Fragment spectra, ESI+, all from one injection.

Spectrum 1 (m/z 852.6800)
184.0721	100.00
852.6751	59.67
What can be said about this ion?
Likely formula C50H94NO7P ([M+H]+, ion C50H95NO7P+). A better scan would help confirm this. Elutes at 57.2 min.
Peak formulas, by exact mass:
- 852.6751 = C50H95NO7P+ (precursor)
- 184.0721 = C5H15NO4P+

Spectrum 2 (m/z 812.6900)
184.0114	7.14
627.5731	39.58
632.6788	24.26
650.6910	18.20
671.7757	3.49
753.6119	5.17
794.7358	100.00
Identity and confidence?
Ion formula probably C48H94NO8+. A better scan would help confirm this. Some main peaks are unassigned, so the spectrum may be mixed. Elutes at 58.2 min.

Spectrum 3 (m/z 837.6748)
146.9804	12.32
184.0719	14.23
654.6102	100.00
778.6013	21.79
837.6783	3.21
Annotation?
Likely the lipid SM 42:1;O2 (C47H95N2O6P, [M+Na]+). Elutes at 58.2 min.
Peak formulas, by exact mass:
- 837.6783 = C47H95N2NaO6P+ (precursor)
- 778.6013 = C44H86NNaO6P+ (loss of C3H9N)
- 654.6102 = C42H81NNaO2+ (loss of C5H14NO4P)
- 146.9804 = C2H5NaO4P+

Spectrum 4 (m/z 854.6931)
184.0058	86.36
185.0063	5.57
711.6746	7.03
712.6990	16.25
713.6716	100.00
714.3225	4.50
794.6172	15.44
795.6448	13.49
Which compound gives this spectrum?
Ion formula probably C50H97NO7P+. A better scan would help confirm this. Elutes at 58.6 min.

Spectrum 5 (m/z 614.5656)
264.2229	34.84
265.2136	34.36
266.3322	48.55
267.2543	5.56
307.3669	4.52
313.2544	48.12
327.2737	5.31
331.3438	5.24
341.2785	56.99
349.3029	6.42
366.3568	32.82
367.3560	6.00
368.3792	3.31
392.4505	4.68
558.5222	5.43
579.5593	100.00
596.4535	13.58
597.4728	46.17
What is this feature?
Ion formula probably C37H76NO5+. A better scan would help confirm this. Elutes at 57.4 min.

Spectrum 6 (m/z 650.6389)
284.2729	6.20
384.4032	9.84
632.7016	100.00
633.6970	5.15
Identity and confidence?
Ion formula C42H84NO3+; adduct and structure open. A better scan would help confirm this. Elutes at 58.3 min.

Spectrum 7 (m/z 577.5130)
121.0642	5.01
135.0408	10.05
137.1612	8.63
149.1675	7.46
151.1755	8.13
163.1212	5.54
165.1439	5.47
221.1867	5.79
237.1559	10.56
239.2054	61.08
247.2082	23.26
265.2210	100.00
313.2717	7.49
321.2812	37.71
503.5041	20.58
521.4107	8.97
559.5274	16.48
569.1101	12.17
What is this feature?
Ion formula C37H69O4+; adduct and structure open. A better scan would help confirm this. Elutes at 57.2 min.

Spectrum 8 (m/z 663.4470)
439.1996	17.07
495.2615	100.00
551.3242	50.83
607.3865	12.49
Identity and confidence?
Likely Tris(2,4-di-tert-butylphenyl)phosphate, CC(C)(C)c1ccc(OP(=O)(Oc2ccc(C(C)(C)C)cc2C(C)(C)C)Oc2ccc(C(C)(C)C)cc2C(C)(C)C)c(C(C)(C)C)c1 or a close isomer (C42H63O4P, [M+H]+). Class: Organic phosphoric acids and derivatives. Elutes at 58.5 min.
Peak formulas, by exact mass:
- 607.3865 = C38H56O4P+ (loss of C4H8)
- 551.3242 = C34H48O4P+ (loss of C8H16)
- 495.2615 = C30H40O4P+ (loss of C12H24)
- 439.1996 = C26H32O4P+
Structure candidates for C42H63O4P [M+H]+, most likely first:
- Tris(2,4-di-tert-butylphenyl)phosphate, CC(C)(C)c1ccc(OP(=O)(Oc2ccc(C(C)(C)C)cc2C(C)(C)C)Oc2ccc(C(C)(C)C)cc2C(C)(C)C)c(C(C)(C)C)c1, p=0.40
- tris(3,5-ditert-butylphenyl) phosphate, CC(C)(C)c1cc(OP(=O)(Oc2cc(C(C)(C)C)cc(C(C)(C)C)c2)Oc2cc(C(C)(C)C)cc(C(C)(C)C)c2)cc(C(C)(C)C)c1, p=0.04
- none of these, p=0.56

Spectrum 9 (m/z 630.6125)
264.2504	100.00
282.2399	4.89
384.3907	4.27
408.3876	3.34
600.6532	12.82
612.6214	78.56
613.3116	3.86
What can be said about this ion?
Ion formula probably C42H80NO2+. A better scan would help confirm this. Some main peaks are unassigned, so the spectrum may be mixed. Elutes at 57.3 min.

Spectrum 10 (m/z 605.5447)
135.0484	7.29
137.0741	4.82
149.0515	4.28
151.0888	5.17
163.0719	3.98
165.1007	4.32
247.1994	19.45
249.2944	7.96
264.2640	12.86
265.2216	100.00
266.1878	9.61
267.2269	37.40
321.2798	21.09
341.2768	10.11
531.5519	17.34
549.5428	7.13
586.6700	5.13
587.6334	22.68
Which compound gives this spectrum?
Ion formula C39H73O4+; adduct and structure open. A better scan would help confirm this. Elutes at 57.7 min.

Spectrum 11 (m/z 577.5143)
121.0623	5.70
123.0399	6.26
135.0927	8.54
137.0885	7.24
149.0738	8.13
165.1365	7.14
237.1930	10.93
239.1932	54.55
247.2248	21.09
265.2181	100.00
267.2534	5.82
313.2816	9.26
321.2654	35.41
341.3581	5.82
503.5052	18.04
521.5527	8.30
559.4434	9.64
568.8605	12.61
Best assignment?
Ion formula C37H69O4+; adduct and structure open. A better scan would help confirm this. Elutes at 58.3 min.

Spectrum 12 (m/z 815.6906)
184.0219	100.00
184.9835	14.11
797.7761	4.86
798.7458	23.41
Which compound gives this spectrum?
Ion formula probably C47H96N2O6P+. A better scan would help confirm this. Some main peaks are unassigned, so the spectrum may be mixed. Elutes at 58.0 min.

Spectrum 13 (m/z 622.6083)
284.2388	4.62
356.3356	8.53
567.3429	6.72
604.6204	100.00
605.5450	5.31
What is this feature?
Ion formula C40H80NO3+; adduct and structure open. A better scan would help confirm this. Some main peaks are unassigned, so the spectrum may be mixed. Elutes at 58.2 min.

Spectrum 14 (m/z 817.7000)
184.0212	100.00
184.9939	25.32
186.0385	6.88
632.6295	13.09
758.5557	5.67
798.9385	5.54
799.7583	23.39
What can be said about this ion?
Ion formula probably C47H96N2O6P+. The selected precursor is its M+2 isotope peak. Elutes at 57.9 min.

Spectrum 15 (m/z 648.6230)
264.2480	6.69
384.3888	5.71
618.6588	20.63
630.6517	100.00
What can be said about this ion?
Likely inorganic or metal-containing ion. Elutes at 57.1 min.

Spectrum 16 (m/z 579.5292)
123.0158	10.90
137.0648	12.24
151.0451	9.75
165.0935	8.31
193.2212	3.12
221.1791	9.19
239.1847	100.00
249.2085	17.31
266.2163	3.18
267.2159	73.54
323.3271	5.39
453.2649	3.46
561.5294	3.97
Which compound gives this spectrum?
Ion formula C37H71O4+; adduct and structure open. A better scan would help confirm this. Elutes at 57.3 min.

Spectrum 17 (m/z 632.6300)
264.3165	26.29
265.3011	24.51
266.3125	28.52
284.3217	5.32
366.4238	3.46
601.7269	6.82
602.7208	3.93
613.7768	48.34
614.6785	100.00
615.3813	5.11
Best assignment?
Ion formula C42H82NO2+; adduct and structure open. A better scan would help confirm this. Some main peaks are unassigned, so the spectrum may be mixed. Elutes at 57.5 min.

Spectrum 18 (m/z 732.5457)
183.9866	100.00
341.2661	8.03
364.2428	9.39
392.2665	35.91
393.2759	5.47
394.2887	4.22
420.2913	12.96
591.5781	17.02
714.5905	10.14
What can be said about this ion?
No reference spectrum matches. Formula candidates: C38H80NNaO8P+ (89% of fragment height). Elutes at 57.8 min.

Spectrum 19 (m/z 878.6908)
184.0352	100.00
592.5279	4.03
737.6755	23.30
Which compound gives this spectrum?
Ion formula probably C52H97NO7P+. A better scan would help confirm this. Elutes at 57.7 min.
Peak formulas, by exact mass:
- 737.6755 = C50H89O3+ (loss of C2H8NO4P)
- 184.0352 = C4H11NO5P+

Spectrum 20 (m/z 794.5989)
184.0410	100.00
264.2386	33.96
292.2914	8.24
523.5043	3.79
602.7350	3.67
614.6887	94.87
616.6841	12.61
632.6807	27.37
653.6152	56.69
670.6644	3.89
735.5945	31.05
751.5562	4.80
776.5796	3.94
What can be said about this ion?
Ion formula probably C46H85NO7P+. Elutes at 58.8 min.

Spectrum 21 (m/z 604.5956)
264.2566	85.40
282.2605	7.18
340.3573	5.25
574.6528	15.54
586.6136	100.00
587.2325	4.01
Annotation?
Ion formula probably C40H78NO2+. A better scan would help confirm this. Some main peaks are unassigned, so the spectrum may be mixed. Elutes at 58.1 min.

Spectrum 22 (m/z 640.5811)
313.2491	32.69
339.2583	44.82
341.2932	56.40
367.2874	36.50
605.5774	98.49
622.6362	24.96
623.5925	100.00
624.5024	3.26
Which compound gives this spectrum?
Ion formula C39H78NO5+; adduct and structure open. A better scan would help confirm this. Elutes at 56.9 min.

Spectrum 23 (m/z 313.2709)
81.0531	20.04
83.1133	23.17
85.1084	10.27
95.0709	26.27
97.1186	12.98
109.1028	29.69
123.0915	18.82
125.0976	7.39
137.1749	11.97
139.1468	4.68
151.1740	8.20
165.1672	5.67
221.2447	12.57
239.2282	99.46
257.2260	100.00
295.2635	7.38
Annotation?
Ion formula C19H37O3+; adduct and structure open. A better scan would help confirm this. Some main peaks are unassigned, so the spectrum may be mixed. Elutes at 57.0 min.

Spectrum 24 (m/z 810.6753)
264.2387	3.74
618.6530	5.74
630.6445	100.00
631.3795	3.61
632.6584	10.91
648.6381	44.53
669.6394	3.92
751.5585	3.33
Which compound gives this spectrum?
Ion formula probably C48H92NO8+. A better scan would help confirm this. Elutes at 56.9 min.

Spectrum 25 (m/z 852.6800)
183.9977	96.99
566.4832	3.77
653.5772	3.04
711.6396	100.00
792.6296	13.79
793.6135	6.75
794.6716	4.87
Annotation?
Ion formula probably C50H95NO7P+. A better scan would help confirm this. Elutes at 58.1 min.

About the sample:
Species: Homo sapiens
Mass spectrometer: LTQ Orbitrap Velos
Preparation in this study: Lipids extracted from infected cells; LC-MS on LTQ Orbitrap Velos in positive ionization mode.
This injection: strain: 2B4; time: 72 h post-infection; dose: MOI 5; material: cells; method: lipidomics, positive ionization, LTQ Orbitrap Velos; treatment: icSARS-CoV delta ORF6 mutant infection
Project: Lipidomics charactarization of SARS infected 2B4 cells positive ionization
